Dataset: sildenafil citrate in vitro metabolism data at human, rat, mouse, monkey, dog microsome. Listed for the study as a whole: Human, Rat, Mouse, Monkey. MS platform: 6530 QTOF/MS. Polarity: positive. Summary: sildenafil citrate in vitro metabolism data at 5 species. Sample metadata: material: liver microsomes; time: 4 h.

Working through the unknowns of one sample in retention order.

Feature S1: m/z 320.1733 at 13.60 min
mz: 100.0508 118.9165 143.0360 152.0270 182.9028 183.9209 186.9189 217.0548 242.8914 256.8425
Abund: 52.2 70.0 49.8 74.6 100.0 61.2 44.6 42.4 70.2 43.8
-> By mass alone: 100.0508 C3H6N3O+.

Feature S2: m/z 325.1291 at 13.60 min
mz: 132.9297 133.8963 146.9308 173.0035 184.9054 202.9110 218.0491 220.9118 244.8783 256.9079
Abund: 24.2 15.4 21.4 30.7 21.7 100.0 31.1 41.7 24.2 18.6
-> No annotation.

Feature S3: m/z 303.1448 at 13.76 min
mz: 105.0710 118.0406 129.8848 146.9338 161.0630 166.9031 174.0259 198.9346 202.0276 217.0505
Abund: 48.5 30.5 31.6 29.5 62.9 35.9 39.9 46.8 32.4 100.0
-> By mass alone: 118.0406 C6H4N3+.

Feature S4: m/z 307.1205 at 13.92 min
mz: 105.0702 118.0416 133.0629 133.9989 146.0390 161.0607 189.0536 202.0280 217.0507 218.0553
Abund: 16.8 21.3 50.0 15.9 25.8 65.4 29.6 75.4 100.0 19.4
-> Losses from the precursor: C6H10O4 to 161.0607. By mass alone: 105.0702 C8H9+.

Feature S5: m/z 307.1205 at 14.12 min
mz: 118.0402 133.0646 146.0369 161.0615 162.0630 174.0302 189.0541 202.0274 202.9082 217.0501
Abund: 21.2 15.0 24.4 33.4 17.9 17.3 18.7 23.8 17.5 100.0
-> Losses from the precursor: C6H10O4 to 161.0615. By mass alone: 118.0402 C6H4N3+.

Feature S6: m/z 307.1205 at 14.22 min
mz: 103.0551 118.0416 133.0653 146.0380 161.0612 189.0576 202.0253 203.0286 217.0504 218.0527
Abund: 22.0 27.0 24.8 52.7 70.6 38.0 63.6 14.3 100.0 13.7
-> Losses from the precursor: C6H10O4 to 161.0612. By mass alone: 103.0551 C8H7+.

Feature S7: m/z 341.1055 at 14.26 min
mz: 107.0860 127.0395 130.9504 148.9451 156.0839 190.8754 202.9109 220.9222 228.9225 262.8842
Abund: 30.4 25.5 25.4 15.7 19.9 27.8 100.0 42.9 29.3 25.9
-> By mass alone: 127.0395 C6H7O3+, 107.0860 C8H11+.

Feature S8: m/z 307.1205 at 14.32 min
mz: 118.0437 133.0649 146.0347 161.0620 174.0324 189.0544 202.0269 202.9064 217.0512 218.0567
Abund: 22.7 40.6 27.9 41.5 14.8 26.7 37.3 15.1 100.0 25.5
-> Losses from the precursor: C6H10O4 to 161.0620. By mass alone: 133.0649 C9H9O+.

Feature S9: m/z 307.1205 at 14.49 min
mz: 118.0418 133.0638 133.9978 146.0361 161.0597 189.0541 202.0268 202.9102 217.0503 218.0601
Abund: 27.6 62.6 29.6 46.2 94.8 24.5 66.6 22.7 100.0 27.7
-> Unassigned.

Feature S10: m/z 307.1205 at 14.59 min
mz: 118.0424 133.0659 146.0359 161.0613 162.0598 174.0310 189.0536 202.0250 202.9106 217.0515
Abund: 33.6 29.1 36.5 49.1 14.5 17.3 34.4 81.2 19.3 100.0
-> Losses from the precursor: C6H10O4 to 161.0613.

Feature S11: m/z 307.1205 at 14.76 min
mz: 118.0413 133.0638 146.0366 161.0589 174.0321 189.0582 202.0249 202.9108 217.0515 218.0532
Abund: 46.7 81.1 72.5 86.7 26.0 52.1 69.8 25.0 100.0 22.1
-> Formula candidates: C17H15N4O2+ (score 0.12, explains 44%).

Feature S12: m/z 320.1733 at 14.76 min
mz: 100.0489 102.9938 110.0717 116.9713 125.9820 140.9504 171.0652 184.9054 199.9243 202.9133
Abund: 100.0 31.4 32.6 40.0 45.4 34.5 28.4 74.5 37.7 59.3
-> By mass alone: 110.0717 C5H8N3+. Commonly read as 110.0717 (histidine immonium), though other structures fit.

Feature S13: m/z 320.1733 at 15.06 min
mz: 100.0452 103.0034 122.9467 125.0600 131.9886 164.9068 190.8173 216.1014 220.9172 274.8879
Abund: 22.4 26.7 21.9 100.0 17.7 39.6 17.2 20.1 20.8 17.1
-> By mass alone: 125.0600 C7H9O2+, 103.0034 C3H3O4+.

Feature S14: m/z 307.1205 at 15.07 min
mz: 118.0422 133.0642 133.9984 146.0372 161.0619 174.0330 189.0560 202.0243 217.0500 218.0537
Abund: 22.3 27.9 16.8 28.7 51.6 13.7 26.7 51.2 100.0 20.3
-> Losses from the precursor: C6H10O4 to 161.0619.

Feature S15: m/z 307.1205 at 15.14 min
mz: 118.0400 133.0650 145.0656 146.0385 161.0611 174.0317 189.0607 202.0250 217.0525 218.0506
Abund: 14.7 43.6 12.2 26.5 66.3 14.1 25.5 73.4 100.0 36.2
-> Losses from the precursor: C6H10O4 to 161.0611, C6H10O5 to 145.0656. By mass alone: 133.0650 C9H9O+, 118.0400 C6H4N3+.

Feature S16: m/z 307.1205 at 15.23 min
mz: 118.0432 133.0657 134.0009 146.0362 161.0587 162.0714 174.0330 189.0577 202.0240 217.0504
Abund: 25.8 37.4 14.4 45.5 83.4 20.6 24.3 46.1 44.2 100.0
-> Unassigned.

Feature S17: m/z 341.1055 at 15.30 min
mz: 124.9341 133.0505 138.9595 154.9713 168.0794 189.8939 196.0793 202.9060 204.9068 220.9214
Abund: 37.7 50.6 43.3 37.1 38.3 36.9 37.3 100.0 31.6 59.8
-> By mass alone: 133.0505 C5H9O4+.

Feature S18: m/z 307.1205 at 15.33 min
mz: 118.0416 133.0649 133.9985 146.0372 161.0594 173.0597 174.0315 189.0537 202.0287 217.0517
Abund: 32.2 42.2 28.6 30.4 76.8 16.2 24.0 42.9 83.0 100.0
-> By mass alone: 133.0649 C9H9O+. Formula candidates: C17H15N4O2+ (score 0.44, explains 63%).

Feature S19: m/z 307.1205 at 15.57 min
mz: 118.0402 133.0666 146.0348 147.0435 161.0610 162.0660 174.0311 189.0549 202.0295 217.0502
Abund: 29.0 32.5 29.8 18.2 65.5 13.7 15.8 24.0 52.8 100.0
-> Losses from the precursor: C6H10O4 to 161.0610. By mass alone: 118.0402 C6H4N3+.

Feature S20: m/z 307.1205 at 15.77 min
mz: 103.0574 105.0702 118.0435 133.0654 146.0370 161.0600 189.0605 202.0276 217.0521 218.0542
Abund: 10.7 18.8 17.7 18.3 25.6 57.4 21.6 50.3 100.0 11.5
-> Formula candidates: C17H15N4O2+ (score 0.62, explains 55%). Top candidate: [M+H]+ of C17H14N4O2. Under C17H15N4O2+: assigned ions: 161.0600 C10H9O2+, 133.0654 C9H9O+, 105.0702 C8H9+.

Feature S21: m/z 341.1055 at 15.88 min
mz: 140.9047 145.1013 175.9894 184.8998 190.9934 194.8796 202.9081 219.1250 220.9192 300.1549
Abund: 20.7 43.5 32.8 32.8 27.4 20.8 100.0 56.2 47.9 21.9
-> By mass alone: 145.1013 C11H13+.

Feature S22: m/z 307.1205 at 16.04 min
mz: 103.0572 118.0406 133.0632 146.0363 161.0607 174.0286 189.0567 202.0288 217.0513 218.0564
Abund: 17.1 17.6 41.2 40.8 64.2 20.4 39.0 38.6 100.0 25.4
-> Losses from the precursor: C6H10O4 to 161.0607. By mass alone: 118.0406 C6H4N3+.

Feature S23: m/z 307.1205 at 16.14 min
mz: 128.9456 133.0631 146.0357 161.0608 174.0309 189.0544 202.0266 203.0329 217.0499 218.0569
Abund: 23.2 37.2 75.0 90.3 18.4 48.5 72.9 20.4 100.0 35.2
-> Losses from the precursor: C6H10O4 to 161.0608.

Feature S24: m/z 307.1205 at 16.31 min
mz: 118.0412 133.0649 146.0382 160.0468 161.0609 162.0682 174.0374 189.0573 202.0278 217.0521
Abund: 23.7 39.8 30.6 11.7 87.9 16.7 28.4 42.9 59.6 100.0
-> Losses from the precursor: C6H10O4 to 161.0609. By mass alone: 133.0649 C9H9O+.

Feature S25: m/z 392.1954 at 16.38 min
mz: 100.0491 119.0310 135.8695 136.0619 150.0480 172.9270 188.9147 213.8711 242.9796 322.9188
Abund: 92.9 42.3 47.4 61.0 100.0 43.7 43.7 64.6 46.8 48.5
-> By mass alone: 136.0619 C5H6N5+. Commonly read as 136.0619 (protonated adenine), though other structures fit.

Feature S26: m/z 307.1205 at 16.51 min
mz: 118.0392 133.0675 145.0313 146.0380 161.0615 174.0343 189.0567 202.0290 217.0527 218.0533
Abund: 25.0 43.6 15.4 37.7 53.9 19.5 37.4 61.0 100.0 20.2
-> Losses from the precursor: C6H10O4 to 161.0615.

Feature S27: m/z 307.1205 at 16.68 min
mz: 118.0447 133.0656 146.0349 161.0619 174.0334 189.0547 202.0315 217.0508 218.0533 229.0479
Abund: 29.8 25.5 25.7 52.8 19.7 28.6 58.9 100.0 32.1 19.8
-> Losses from the precursor: C6H10O4 to 161.0619.

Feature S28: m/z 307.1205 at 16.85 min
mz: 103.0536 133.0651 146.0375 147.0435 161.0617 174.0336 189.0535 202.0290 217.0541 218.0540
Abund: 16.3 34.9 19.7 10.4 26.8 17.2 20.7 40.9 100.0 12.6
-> Losses from the precursor: C6H10O4 to 161.0617.

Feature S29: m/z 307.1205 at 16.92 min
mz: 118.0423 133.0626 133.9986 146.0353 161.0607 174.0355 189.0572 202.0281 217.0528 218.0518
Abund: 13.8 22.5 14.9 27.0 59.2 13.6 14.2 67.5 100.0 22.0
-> Losses from the precursor: C6H10O4 to 161.0607. Formula candidates: C17H15N4O2+ (score 0.28, explains 49%).

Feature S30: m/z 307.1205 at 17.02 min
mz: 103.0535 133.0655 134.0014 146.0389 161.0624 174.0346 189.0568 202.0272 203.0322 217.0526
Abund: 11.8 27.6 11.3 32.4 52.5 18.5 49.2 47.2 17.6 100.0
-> Losses from the precursor: C6H10O4 to 161.0624.

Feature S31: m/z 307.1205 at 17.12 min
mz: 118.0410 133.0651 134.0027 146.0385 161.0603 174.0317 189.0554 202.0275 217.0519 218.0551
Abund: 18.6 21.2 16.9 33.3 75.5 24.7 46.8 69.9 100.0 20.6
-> Unknown.

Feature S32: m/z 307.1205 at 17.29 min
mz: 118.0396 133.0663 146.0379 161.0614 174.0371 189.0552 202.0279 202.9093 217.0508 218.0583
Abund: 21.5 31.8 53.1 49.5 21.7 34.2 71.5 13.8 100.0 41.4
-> Losses from the precursor: C6H10O4 to 161.0614.

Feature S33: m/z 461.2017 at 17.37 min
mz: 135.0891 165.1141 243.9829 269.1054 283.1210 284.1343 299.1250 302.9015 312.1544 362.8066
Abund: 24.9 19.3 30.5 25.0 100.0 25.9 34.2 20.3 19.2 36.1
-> By mass alone: 165.1141 C8H13N4+.

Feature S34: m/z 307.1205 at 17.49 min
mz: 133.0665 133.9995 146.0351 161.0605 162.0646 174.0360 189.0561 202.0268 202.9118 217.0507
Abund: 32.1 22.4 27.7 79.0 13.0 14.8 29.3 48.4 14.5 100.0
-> By mass alone: 146.0351 C7H4N3O+.
